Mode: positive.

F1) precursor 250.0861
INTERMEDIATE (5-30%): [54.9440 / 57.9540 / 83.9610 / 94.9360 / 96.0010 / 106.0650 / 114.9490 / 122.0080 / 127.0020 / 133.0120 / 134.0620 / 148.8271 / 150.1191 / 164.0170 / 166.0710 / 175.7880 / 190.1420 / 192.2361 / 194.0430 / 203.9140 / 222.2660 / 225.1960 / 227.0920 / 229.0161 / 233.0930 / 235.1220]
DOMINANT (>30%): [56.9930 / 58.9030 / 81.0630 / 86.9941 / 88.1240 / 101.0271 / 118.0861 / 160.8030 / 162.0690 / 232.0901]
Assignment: Not annotated. Elutes at 229 s.

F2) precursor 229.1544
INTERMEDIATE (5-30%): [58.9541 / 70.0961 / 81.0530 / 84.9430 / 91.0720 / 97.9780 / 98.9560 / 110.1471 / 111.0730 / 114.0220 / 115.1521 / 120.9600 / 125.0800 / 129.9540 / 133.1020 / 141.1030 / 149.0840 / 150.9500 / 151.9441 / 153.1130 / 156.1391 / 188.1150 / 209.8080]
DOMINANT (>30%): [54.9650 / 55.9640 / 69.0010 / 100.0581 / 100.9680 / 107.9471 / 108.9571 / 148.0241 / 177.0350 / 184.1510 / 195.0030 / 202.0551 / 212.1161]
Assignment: Best ion formula, uncertain: C11H21N2O3+. This scan alone may not settle the call. Some main peaks are unassigned, so the spectrum may be mixed. Elutes at 229 s.

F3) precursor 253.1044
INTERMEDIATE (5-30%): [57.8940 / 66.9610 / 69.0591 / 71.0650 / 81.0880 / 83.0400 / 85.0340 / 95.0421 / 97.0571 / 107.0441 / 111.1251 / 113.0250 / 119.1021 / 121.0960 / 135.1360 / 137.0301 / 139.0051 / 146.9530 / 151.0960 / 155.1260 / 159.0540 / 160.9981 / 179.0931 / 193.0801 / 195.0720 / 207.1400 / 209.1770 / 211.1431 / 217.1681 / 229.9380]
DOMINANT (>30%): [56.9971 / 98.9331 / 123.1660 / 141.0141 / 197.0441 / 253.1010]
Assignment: Mass differences fit H3PO4 to 155.1260. Elutes at 229 s.

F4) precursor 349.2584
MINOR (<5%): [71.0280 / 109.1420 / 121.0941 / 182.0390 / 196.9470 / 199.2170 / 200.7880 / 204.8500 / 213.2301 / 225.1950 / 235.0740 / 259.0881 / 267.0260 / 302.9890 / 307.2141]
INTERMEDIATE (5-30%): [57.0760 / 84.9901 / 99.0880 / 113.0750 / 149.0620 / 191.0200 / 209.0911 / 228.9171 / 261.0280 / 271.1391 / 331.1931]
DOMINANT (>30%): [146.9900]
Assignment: Best ion formula, uncertain: C18H37O6+. This scan alone may not settle the call. Some main peaks are unassigned, so the spectrum may be mixed. Elutes at 229 s.

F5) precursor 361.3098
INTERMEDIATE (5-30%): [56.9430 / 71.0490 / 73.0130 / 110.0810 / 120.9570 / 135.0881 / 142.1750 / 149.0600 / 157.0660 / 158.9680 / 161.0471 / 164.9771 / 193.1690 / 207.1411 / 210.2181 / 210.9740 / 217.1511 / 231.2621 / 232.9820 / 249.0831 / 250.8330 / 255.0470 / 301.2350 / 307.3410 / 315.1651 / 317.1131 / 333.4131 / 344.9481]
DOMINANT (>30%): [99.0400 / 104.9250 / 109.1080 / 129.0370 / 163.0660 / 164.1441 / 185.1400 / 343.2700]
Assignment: No confident match or formula. Elutes at 230 s.

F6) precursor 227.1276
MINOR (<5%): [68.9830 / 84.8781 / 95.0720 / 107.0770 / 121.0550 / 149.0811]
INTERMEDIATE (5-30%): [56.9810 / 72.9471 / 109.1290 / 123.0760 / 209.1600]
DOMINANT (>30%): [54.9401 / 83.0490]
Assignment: Ion formula C12H19O4+; adduct and structure open. This scan alone may not settle the call. Some main peaks are unassigned, so the spectrum may be mixed. Elutes at 230 s.

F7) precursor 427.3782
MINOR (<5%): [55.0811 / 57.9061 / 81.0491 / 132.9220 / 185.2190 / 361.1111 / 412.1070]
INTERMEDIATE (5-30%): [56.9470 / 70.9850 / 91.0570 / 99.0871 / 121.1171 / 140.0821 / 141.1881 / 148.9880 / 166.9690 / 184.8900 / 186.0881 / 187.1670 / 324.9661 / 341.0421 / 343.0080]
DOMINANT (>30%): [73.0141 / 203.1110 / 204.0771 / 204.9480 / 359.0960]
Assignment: Best ion formula, uncertain: C26H51O4+. This scan alone may not settle the call. Some main peaks are unassigned, so the spectrum may be mixed. Elutes at 230 s.

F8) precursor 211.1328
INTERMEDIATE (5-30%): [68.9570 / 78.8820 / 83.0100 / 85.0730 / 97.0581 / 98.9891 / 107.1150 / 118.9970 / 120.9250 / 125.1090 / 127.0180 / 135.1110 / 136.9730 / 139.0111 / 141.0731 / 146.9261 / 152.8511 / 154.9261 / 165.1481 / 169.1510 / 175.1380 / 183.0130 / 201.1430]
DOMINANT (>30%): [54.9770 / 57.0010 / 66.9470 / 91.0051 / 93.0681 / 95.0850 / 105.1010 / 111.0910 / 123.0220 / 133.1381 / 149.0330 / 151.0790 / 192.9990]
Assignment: Best ion formula, uncertain: C12H19O3+. Some main peaks are unassigned, so the spectrum may be mixed. Elutes at 230 s.

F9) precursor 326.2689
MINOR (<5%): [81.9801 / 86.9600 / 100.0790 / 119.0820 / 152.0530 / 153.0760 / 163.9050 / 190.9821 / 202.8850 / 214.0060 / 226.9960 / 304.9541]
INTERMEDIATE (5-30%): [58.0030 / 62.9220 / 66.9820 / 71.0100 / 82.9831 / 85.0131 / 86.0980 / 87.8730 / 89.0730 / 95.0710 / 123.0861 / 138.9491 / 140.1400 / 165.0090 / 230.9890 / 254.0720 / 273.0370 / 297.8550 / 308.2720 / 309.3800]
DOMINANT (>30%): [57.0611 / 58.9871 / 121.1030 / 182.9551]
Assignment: Best ion formula, uncertain: C19H36NO3+. Some main peaks are unassigned, so the spectrum may be mixed. Elutes at 230 s.

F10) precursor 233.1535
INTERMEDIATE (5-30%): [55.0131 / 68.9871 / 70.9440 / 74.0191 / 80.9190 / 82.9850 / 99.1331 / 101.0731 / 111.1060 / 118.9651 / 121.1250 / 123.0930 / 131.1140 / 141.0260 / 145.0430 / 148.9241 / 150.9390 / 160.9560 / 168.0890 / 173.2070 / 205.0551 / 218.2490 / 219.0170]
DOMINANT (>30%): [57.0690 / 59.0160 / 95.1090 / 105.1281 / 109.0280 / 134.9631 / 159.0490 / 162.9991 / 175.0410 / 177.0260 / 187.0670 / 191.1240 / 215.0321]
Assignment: Ion formula C15H21O2+; adduct and structure open. Some main peaks are unassigned, so the spectrum may be mixed. Elutes at 230 s.

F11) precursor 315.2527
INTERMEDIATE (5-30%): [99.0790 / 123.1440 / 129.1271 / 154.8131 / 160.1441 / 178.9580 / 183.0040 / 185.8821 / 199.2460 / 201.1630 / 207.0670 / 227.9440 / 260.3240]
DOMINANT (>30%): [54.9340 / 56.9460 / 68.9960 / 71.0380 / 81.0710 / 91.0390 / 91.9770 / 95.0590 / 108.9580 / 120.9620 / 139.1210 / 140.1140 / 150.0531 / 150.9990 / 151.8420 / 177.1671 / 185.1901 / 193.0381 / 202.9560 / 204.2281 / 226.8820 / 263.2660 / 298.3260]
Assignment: Best ion formula, uncertain: C18H35O4+. This scan alone may not settle the call. Some main peaks are unassigned, so the spectrum may be mixed. Elutes at 230 s.

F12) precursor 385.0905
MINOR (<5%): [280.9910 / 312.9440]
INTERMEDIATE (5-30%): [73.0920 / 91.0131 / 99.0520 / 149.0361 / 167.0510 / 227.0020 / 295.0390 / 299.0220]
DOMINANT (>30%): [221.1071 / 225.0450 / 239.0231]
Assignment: Likely siloxane background ion. This scan alone may not settle the call. Confidence 0.93. Elutes at 230 s.

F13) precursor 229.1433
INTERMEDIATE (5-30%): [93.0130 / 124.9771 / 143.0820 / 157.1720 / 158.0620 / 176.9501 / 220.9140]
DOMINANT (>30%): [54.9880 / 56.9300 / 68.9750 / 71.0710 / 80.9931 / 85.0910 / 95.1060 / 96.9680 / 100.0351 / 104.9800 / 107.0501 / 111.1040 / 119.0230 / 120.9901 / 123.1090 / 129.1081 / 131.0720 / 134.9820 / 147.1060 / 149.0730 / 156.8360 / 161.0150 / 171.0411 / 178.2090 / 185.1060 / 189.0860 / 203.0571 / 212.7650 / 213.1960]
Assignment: Best ion formula, uncertain: C12H21O4+. This ion alone may not settle the call. Some main peaks are unassigned, so the spectrum may be mixed. Elutes at 231 s.

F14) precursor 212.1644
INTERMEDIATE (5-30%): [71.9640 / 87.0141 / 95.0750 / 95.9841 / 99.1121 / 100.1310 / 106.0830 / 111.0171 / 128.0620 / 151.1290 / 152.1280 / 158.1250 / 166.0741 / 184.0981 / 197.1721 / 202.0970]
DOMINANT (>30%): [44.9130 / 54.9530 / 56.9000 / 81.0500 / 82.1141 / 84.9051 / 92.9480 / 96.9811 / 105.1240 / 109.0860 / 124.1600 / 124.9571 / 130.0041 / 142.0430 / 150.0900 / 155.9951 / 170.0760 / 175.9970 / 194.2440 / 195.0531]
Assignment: Best ion formula, uncertain: C12H22NO2+. Elutes at 231 s.

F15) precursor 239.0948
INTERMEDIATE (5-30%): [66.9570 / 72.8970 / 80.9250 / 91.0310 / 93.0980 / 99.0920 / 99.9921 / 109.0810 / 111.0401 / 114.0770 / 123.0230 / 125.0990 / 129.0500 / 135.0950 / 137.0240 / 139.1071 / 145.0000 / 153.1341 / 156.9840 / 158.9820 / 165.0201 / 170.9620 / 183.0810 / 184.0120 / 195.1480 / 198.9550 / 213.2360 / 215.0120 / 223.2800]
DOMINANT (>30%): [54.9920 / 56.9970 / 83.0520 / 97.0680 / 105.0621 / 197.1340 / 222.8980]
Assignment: Not annotated. Elutes at 231 s.

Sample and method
Organism: Homo sapiens
Acquired on: Orbitrap Eclipse
Method: MS/MS in quadrupole linear ion trap
Material: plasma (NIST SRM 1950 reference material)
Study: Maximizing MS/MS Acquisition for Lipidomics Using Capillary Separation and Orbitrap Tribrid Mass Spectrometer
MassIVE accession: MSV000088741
